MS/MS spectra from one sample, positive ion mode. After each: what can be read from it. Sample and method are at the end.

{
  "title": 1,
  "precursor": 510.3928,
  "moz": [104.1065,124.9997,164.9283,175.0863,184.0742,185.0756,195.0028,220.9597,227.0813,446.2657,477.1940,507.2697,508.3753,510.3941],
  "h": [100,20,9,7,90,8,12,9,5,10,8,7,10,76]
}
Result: A weak lead: LPC O-18:0, C26H56NO6P, [M+H]+. A better scan would help confirm this. Estimated probability 0.62. RT = 453 s

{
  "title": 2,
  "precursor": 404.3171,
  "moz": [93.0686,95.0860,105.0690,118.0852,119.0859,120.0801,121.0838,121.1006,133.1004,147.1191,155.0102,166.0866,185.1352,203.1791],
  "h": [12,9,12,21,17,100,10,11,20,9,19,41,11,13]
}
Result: Assigned ions: 166.0866 C9H12NO2+, 133.1004 C10H13+, 120.0801 C8H10N+, 119.0859 C9H11+. [M+H]+ of C25H41NO3; probably Phe-C16:0, CCCCCCCCCCCCCCCC(=O)NC(Cc1ccccc1)C(=O)O or a near isomer. Likely class: Carboxylic acids and derivatives. Estimated probability 0.79. RT = 476 s.
Ranked candidates for C25H41NO3 [M+H]+: Phe-C16:0, CCCCCCCCCCCCCCCC(=O)NC(Cc1ccccc1)C(=O)O 0.15 | none of these 0.85

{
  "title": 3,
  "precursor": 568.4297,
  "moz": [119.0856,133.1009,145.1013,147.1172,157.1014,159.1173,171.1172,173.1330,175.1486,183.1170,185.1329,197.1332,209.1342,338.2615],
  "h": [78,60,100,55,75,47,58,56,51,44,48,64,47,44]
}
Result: Low-mass fragments fit 171.1172 C13H15+, 157.1014 C12H13+, 145.1013 C11H13+, 133.1009 C10H13+, 119.0856 C9H11+. RT = 573 s

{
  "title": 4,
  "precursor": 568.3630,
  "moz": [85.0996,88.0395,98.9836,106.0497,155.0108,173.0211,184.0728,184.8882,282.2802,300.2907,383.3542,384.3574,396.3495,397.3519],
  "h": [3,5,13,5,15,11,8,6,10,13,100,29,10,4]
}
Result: Peaks explained: 300.2907 C18H38NO2+, 155.0108 C3H8O5P+, 98.9836 H4O4P+. Ion formula C27H55NO9P+; adduct and structure open. RT = 518 s

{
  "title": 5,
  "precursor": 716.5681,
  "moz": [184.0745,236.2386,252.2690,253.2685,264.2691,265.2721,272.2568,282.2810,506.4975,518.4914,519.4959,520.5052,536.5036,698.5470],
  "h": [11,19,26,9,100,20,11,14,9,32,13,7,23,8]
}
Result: A weak lead: HexCer 34:1;O3, C40H77NO9, [M+H]+. A better scan would help confirm this. Estimated probability 0.68. RT = 582 s

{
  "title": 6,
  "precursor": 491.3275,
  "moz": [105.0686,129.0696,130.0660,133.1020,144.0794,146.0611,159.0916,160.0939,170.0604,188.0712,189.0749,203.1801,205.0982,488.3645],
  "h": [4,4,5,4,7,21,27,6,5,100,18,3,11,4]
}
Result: Main product ions: 205.0982 C11H13N2O2+, 188.0712 C11H10NO2+, 170.0604 C11H8NO+, 159.0916 C10H11N2+, 133.1020 C10H13+, 130.0660 C9H8N+. A weak lead: FA 20:4 amide of tryptophan, C31H42N2O3, [M+H]+. Estimated probability 0.57. RT = 470 s

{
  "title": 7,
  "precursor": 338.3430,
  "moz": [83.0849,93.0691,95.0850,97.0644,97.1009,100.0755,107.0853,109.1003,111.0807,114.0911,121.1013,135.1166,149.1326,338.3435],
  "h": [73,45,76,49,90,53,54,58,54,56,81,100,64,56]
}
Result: Peaks explained: 135.1166 C10H15+, 121.1013 C9H13+, 97.1009 C7H13+, 95.0850 C7H11+. C22H44NO+; most likely C22H43NO as [M+H]+. No structure assigned. Likely class: Fatty Acyls. Estimated probability 0.97. RT = 601 s

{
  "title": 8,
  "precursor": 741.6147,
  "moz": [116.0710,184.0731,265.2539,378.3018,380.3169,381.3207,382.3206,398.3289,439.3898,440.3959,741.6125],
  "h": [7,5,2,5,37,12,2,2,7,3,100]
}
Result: Tentative composition C42H84NaO8+. The selected precursor is its M+2 isotope peak. RT = 525 s

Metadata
Species: Kyphosus vaigiensis
Mass spectrometer: maXis
Study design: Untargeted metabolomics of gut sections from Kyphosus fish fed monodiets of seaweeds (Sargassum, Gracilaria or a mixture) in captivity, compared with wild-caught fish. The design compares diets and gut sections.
Preparation in this study: Gut section extracts analysed by untargeted LC-MS/MS on a maXis qTOF instrument; extraction blanks included.
This injection: material: gut (foregut or midgut); treatment: Gracilaria diet; setting: farmed
Data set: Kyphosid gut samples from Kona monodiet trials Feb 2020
